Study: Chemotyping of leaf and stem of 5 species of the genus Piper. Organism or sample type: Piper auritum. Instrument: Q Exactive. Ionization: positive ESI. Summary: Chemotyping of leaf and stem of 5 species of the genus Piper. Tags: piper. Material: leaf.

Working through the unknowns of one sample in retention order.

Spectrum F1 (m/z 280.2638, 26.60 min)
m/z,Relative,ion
67.0549,28,C5H7+
69.0706,45,C5H9+
81.0705,63,C6H9+
83.0861,57,C6H11+
90.9772,27,
95.0861,85,C7H11+
97.1020,35,C7H13+
101.0603,32,
109.1017,53,C8H13+
121.0651,100,C8H9O+
123.1171,35,C9H15+
133.1014,24,C10H13+
147.0809,69,
149.1328,23,C11H17+
245.2263,83,C18H29+
263.1276,97,
263.2368,89,C18H31O+
280.2636,82,precursor
Assignment: Tentatively the lipid FA 18:2 amide (C18H33NO, [M+H]+).

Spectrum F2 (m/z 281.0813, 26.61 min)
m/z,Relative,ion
82.9455,8,
88.0222,20,C3H6NS+
100.0760,3,
116.0532,100,C5H10NS+
148.0251,24,C5H10NS2+
216.9510,5,
234.9613,4,
281.0776,4,
Assignment: Tentatively S-(diethylcarbamothioylsulfanyl) N,N-diethylcarbamothioate, CCN(CC)C(=O)SSC(=S)N(CC)CC or a related isomer (C10H20N2OS3, [M+H]+).
Structure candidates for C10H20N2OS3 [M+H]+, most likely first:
  S-(diethylcarbamothioylsulfanyl) N,N-diethylcarbamothioate, CCN(CC)C(=O)SSC(=S)N(CC)CC 42%
  other 58%

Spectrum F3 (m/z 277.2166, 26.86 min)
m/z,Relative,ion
67.0550,7,C5H7+
79.0549,14,C6H7+
81.0705,10,C6H9+
93.0705,26,C7H9+
95.0861,8,C7H11+
107.0860,17,C8H11+
109.1017,8,C8H13+
121.1015,22,C9H13+
131.0494,23,C9H7O+
133.1014,8,C10H13+
135.0443,97,C8H7O2+
135.1171,36,C10H15+
149.1327,15,C11H17+
161.0599,100,
227.0706,13,
231.1020,6,
245.0813,7,
277.2165,48,precursor
Assignment: Ion formula C18H29O2+; adduct and structure open.

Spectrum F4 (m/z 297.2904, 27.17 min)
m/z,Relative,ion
74.0971,100,C4H12N+
88.0222,3,
100.0762,4,C5H10NO+
116.0532,15,
148.0252,4,
214.9182,4,
224.2005,4,
232.9282,20,
250.9388,9,
Assignment: Tentative composition C18H37N2O+. This ion alone may not settle the call.

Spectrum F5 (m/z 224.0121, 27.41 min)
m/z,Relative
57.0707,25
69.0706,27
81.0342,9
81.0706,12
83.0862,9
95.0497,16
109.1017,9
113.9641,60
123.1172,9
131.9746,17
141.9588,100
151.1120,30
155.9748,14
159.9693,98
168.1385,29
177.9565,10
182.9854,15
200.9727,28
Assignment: Likely inorganic or metal-containing ion.

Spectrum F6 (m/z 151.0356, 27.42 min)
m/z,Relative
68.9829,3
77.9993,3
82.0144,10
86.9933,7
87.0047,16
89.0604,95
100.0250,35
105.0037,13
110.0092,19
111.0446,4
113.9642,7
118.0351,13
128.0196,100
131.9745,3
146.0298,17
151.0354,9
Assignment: Reads as magnesium adduct ion (MgC5H7N2O2+).

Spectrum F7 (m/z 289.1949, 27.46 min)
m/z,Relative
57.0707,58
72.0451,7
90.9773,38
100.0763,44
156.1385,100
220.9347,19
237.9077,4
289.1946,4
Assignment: By mass alone: 156.1385 C9H18NO+, 100.0763 C5H10NO+. No confident formula. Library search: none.

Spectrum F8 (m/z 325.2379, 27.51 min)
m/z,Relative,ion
69.0708,22,C5H9+
80.9487,10,
83.0862,25,C6H11+
95.0497,54,C6H7O+
107.0862,10,C8H11+
121.1014,8,C9H13+
123.0812,8,C8H11O+
125.0961,10,C8H13O+
133.1015,8,C10H13+
135.0810,8,C9H11O+
147.0808,8,C10H11O+
149.0966,22,C10H13O+
163.1121,48,C11H15O+
205.1227,12,
223.1330,87,C13H19O3+
275.2011,100,C18H27O2+
293.2119,83,C18H29O3+
325.2372,10,precursor
Assignment: C19H33O4+; most likely C19H32O4 as [M+H]+. No structure assigned.

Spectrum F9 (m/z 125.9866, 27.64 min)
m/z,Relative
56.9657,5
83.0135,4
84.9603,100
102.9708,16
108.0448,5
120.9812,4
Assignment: Reads as calcium adduct ion (CaC3H4NO2+).

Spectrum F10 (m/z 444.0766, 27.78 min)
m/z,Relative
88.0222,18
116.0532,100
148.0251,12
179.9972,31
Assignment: No confident formula. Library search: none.

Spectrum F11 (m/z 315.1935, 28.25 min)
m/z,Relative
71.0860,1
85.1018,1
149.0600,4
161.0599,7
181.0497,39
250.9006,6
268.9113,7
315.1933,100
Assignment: Ion formula C18H28NaO3+; adduct and structure open. This ion alone may not settle the call.

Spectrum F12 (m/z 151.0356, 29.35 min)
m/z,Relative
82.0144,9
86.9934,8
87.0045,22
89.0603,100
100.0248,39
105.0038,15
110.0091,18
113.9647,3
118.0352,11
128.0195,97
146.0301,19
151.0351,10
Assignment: Reads as magnesium adduct ion (MgC5H7N2O2+).

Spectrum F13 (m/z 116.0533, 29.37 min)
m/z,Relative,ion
57.0708,5,C4H9+
59.9911,63,CH2NS+
60.0452,63,
70.0659,9,C4H8N+
72.0287,7,
72.0815,6,C4H10N+
83.9943,5,
88.0222,100,C3H6NS+
92.9996,20,
116.0524,7,precursor
Assignment: [M+H]+ of C5H9NS; best candidate, uncertain: Butyl isothiocyanate, CCCCN=C=S.
Structure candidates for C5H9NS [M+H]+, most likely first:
  Butyl isothiocyanate, CCCCN=C=S 57%
  2-isothiocyanatobutane, CCC(C)N=C=S 7%
  Isobutyl isothiocyanate, CC(C)CN=C=S 3%
  other 33%

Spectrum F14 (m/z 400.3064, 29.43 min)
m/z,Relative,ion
57.0707,17,C4H9+
89.0603,30,
116.0531,11,
121.0650,26,C8H9O+
133.0863,14,
165.0912,30,C10H13O2+
177.1120,6,
183.1018,4,
209.1168,4,C12H17O3+
229.9730,5,
271.1541,100,C14H23O5+
277.2162,4,
283.2631,6,C18H35O2+
358.9804,13,
383.2797,45,C22H39O5+
Assignment: [M+NH4]+ of C22H38O5; best candidate, uncertain: Triton X-45(n=4), CC(C)(C)CC(C)(C)c1ccc(OCCOCCOCCOCCO)cc1. Class: Benzene and substituted derivatives.
Structure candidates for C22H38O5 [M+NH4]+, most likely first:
  Triton X-45(n=4), CC(C)(C)CC(C)(C)c1ccc(OCCOCCOCCOCCO)cc1 68%
  CCCCCC(C)(C)c1ccc(OCCOCCOCCOCCO)cc1 3%
  other 29%

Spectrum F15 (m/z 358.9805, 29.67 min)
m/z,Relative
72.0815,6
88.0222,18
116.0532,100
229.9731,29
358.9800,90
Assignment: Reads as aluminium adduct ion (AlC15H8O7S+).

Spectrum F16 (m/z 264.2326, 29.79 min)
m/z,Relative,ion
60.0452,100,C2H6NO+
81.0706,22,C6H9+
95.0860,14,C7H11+
107.0709,4,
109.1017,16,C8H13+
121.0653,45,C8H9O+
121.1016,97,C9H13+
122.0685,43,
135.1174,9,C10H15+
147.0809,20,
148.0841,43,
149.1326,34,C11H17+
187.1122,5,
205.1954,99,C15H25+
218.1266,4,
233.1174,30,
246.1203,4,
264.2321,21,precursor
Assignment: C17H30NO+; most likely C17H29NO as [M+H]+. No structure assigned.

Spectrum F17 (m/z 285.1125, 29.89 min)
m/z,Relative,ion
131.0494,9,C9H7O+
181.0497,100,C9H9O4+
285.1116,73,precursor
Assignment: C17H17O4+; most likely C17H16O4 as [M+H]+. No structure assigned.
Structure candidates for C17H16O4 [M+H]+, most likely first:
  Flavokawain b, COc1cc(O)c(C(=O)C=Cc2ccccc2)c(OC)c1 7%
  Alpinetin Methyl Ether, COc1cc(OC)c2c(c1)OC(c1ccccc1)CC2=O 6%
  2',4'-dihydroxy-3'-methyl-6'-methoxychalcone, COc1cc(O)c(C)c(O)c1C(=O)C=Cc1ccccc1 4%
  other 83%

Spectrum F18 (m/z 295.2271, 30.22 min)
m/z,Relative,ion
67.0550,13,C5H7+
69.0706,7,C5H9+
79.0550,8,C6H7+
81.0342,7,C5H5O+
81.0704,14,C6H9+
90.9772,10,
93.0704,12,C7H9+
95.0498,12,C6H7O+
95.0861,8,C7H11+
107.0860,10,C8H11+
109.1015,8,C8H13+
133.1011,10,C10H13+
151.1119,35,C10H15O+
161.1327,10,C12H17+
231.2106,9,C17H27+
254.0861,7,
259.2065,9,C18H27O+
277.2163,100,C18H29O2+
Assignment: Tentatively the lipid FA 18:3;O (C18H30O3, [M+H]+).

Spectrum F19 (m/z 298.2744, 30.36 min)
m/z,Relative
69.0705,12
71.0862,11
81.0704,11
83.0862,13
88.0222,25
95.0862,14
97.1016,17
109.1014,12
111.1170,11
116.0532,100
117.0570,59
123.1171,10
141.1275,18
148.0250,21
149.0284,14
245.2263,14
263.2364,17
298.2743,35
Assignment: Ion formula C18H36NO2+; adduct and structure open.

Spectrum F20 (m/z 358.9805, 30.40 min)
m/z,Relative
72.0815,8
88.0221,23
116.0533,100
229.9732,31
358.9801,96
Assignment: Reads as aluminium adduct ion (AlC15H8O7S+).

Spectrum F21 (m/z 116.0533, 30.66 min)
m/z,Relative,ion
57.0707,5,C4H9+
59.9911,67,CH2NS+
60.0452,80,
70.0659,11,C4H8N+
72.0286,6,
72.0815,8,C4H10N+
83.9942,7,
88.0222,100,C3H6NS+
92.9996,26,
116.0523,8,precursor
Assignment: [M+H]+ of C5H9NS; best candidate, uncertain: Butyl isothiocyanate, CCCCN=C=S.
Structure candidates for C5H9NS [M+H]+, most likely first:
  Butyl isothiocyanate, CCCCN=C=S 57%
  2-isothiocyanatobutane, CCC(C)N=C=S 7%
  Isobutyl isothiocyanate, CC(C)CN=C=S 3%
  other 33%

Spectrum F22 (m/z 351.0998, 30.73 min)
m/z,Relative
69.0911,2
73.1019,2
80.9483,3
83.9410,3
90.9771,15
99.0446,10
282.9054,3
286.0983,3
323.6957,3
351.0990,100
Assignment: Ion formula C19H20KO4+; adduct and structure open. This ion alone may not settle the call.

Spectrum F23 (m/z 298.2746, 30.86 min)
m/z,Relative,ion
67.0549,15,C5H7+
69.0707,21,C5H9+
81.0705,31,C6H9+
83.0861,26,C6H11+
88.0221,24,
95.0860,33,C7H11+
97.1016,26,C7H13+
109.1017,25,C8H13+
116.0531,100,
117.0569,68,
123.1172,12,C9H15+
133.1014,12,C10H13+
148.0249,18,
149.0288,18,
245.2266,38,C18H29+
263.2366,43,C18H31O+
280.2637,30,C18H34NO+
298.2745,19,precursor
Assignment: Ion formula C18H36NO2+; adduct and structure open.
Structure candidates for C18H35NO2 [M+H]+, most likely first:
  8-(3-octylaziridin-2-yl)octanoic acid, CCCCCCCCC1NC1CCCCCCCC(=O)O 8%
  12-aminooctadec-9-enoic acid, CCCCCCC(N)CC=CCCCCCCCC(=O)O 4%
  other 88%

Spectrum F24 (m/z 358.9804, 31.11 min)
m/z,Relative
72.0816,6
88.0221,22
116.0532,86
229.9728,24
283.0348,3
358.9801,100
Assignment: Reads as aluminium adduct ion (AlC15H8O7S+).

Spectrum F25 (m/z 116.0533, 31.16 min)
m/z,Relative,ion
57.0707,5,C4H9+
58.0659,4,
59.9910,62,CH2NS+
60.0452,65,
70.0659,9,C4H8N+
72.0285,4,
72.0815,7,C4H10N+
83.9943,6,
88.0222,100,C3H6NS+
92.9996,23,
116.0524,8,precursor
Assignment: [M+H]+ of C5H9NS; best candidate, uncertain: Butyl isothiocyanate, CCCCN=C=S.
Structure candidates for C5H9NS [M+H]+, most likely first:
  Butyl isothiocyanate, CCCCN=C=S 57%
  2-isothiocyanatobutane, CCC(C)N=C=S 7%
  Isobutyl isothiocyanate, CC(C)CN=C=S 3%
  other 33%
